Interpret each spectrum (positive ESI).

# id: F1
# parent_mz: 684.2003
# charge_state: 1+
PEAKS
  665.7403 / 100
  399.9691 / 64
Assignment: Likely siloxane background ion. This scan alone may not settle the call. Estimated probability 0.93. Retention 3665 s.

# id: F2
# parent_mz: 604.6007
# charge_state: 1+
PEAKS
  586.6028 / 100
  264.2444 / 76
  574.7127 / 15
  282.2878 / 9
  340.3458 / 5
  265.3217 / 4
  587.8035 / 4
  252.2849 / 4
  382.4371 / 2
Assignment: Ion formula C40H78NO2+; adduct and structure open. This scan alone may not settle the call. Some main peaks are unassigned, so the spectrum may be mixed. Retention 3659 s.

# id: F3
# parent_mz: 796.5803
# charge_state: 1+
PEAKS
  164.0080 / 100 C2H8NNaO4P+
  633.5810 / 76
  655.5632 / 75 C41H76NaO4+
  120.9660 / 63
  265.2716 / 58
  264.2682 / 38 C18H34N+
  266.2748 / 36
  753.5390 / 11 C41H79NaO8P+
  267.2795 / 10
  184.0730 / 10
  469.2683 / 7 C23H43NaO6P+
  253.2717 / 6
  283.2827 / 5
  252.2679 / 5 C17H34N+
  443.2523 / 4 C21H41NaO6P+
  293.2836 / 4 C20H37O+
  95.0856 / 4 C7H11+
  282.2786 / 4 C18H36NO+
  145.9977 / 4
  254.2752 / 4
  284.2857 / 4
  109.1010 / 3
  673.5670 / 3
  796.5866 / 2 C43H84NNaO8P+ precursor
  461.2643 / 2
  97.1011 / 2
  123.1168 / 2
Assignment: Best ion formula, uncertain: C43H84NNaO8P+. Class: Glycerophospholipids. Estimated probability 0.71. Retention 3650 s.

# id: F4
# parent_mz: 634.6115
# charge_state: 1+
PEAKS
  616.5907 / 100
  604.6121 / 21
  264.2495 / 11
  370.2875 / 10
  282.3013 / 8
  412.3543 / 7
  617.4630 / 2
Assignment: Ion formula C41H80NO3+; adduct and structure open. This scan alone may not settle the call. Some main peaks are unassigned, so the spectrum may be mixed. Retention 3686 s.

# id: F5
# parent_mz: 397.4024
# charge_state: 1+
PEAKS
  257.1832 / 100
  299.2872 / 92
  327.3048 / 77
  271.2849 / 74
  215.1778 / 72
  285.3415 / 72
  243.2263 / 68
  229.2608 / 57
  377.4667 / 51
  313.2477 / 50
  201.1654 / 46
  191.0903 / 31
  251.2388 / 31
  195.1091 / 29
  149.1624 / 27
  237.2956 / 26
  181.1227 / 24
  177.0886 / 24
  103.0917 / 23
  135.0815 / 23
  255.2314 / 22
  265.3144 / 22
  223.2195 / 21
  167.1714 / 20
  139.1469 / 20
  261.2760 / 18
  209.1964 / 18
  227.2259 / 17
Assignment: Best ion formula, uncertain: C26H53O2+. Some main peaks are unassigned, so the spectrum may be mixed. Retention 3659 s.

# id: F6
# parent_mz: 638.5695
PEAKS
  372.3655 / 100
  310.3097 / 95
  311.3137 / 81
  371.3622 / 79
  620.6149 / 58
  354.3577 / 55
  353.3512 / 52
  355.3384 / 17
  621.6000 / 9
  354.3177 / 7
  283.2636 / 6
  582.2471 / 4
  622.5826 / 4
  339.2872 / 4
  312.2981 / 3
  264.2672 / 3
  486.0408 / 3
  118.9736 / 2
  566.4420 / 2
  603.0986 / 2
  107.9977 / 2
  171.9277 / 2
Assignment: Best ion formula, uncertain: C39H76NO5+. Retention 3676 s.

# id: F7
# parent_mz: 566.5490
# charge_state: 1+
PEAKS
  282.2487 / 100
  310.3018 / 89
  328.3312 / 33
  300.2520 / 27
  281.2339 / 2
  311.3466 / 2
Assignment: Ion formula C36H72NO3+; adduct and structure open. This scan alone may not settle the call. Some main peaks are unassigned, so the spectrum may be mixed. Retention 3683 s.

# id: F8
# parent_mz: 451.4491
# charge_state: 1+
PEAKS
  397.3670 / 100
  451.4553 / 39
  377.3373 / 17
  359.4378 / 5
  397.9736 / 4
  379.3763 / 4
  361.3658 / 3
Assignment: Best ion formula, uncertain: C30H59O2+. Another ion of the same compound would help confirm this. Some main peaks are unassigned, so the spectrum may be mixed. Retention 3658 s.

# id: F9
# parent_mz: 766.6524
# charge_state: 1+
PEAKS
  586.5685 / 100 C40H74O2+•
  264.2122 / 52
  604.6171 / 39
  588.6326 / 12
  587.2808 / 4
  574.6819 / 4
  340.4220 / 3
Assignment: Likely the lipid HexCer 40:1;O2 (C46H89NO8, [M+H-H2O]+). This scan alone may not settle the call. Estimated probability 0.79. Retention 3656 s.

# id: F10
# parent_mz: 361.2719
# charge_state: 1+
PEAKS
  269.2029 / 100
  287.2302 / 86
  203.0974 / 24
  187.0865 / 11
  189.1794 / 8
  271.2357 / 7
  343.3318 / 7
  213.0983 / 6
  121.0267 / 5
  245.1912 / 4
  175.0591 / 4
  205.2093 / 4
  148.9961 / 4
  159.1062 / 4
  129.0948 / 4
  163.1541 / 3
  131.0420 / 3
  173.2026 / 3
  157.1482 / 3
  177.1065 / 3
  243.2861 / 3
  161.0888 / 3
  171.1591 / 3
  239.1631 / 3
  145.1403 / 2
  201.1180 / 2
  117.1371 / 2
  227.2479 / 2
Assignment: Ion formula C23H37O3+; adduct and structure open. This scan alone may not settle the call. Some main peaks are unassigned, so the spectrum may be mixed. Retention 3695 s.

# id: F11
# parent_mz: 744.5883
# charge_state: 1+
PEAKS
  378.2760 / 100 C19H41NO4P+
  392.3058 / 79
  406.3210 / 34
  726.6309 / 32
  367.3279 / 29
  364.2605 / 22 C18H39NO4P+
  353.3188 / 20 C26H41+
  390.2986 / 20 C24H40NO3+
  603.5824 / 19 C37H80O3P+
  339.3016 / 7
  381.3196 / 7
  355.4182 / 5
  376.3954 / 3
  727.3474 / 2
Assignment: Best ion formula, uncertain: C42H83NO7P+. Class: Glycerophospholipids. Estimated probability 0.71. Retention 3676 s.

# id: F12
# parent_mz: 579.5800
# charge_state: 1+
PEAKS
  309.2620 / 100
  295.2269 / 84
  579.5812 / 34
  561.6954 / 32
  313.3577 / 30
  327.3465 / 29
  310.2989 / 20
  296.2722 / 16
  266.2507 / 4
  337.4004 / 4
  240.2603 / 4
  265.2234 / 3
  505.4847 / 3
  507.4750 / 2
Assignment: Ion formula C37H75N2O2+; adduct and structure open. This scan alone may not settle the call. Retention 3657 s.

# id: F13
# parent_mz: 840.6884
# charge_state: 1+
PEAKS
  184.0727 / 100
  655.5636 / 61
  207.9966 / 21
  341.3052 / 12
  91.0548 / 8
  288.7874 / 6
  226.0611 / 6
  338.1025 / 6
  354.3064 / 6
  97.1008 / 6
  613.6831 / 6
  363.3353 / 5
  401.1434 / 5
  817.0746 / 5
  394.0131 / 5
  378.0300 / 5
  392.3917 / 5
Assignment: By mass alone: 97.1008 C7H13+, 91.0548 C7H7+. No formula scored well. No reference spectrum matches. Retention 3686 s.

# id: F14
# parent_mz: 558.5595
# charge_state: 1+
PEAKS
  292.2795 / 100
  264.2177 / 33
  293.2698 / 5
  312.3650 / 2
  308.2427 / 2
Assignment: Ion formula C38H72NO+; adduct and structure open. This scan alone may not settle the call. Some main peaks are unassigned, so the spectrum may be mixed. Retention 3680 s.

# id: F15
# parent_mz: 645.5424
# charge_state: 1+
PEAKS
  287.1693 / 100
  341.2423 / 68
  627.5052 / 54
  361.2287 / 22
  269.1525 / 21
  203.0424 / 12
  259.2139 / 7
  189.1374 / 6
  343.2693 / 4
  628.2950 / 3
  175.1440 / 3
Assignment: Best ion formula, uncertain: C41H73O5+. This scan alone may not settle the call. Some main peaks are unassigned, so the spectrum may be mixed. Retention 3682 s.

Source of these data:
Species: Mus musculus
Acquired on: LTQ Orbitrap Velos
Sample metadata: extract: MPLEx chloroform/methanol, lipid phase; time: 2 days; material: brain cortex; method: LC-MS/MS lipidomics, positive mode, C18 150 mm; treatment: wild-type West Nile virus; strain: C57BL/6J
Data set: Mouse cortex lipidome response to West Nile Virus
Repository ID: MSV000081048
